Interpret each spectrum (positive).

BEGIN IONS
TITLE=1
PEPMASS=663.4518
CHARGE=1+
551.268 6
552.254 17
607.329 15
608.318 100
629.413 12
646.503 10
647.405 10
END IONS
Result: Ion formula C42H64O4P+; adduct and structure open. This scan alone may not settle the call. Some main peaks are unassigned, so the spectrum may be mixed. RT 31.7 min.

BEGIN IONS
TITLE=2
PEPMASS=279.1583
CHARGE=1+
149.023 100 C8H5O3+
279.157 3 precursor
END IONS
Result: Ion C16H23O4+, likely [M+H]+ of C16H22O4; structure open. Estimated probability 0.85. RT 31.7 min.
Chance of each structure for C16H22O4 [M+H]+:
Diisobutyl phthalate, CC(C)COC(=O)c1ccccc1C(=O)OCC(C)C 0.09
Octyl hydrogen phthalate, CCCCCCCCOC(=O)c1ccccc1C(=O)O 0.08
Dibutyl phthalate, CCCCOC(=O)c1ccccc1C(=O)OCCCC 0.08
something else 0.75

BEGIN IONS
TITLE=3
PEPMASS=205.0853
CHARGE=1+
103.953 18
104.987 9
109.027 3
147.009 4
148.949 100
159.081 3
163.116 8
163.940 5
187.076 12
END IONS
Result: Ion formula C12H13O3+; adduct and structure open. This scan alone may not settle the call. Some main peaks are unassigned, so the spectrum may be mixed. RT 31.8 min.

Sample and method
Instrument: LTQ Velos ETD
Preparation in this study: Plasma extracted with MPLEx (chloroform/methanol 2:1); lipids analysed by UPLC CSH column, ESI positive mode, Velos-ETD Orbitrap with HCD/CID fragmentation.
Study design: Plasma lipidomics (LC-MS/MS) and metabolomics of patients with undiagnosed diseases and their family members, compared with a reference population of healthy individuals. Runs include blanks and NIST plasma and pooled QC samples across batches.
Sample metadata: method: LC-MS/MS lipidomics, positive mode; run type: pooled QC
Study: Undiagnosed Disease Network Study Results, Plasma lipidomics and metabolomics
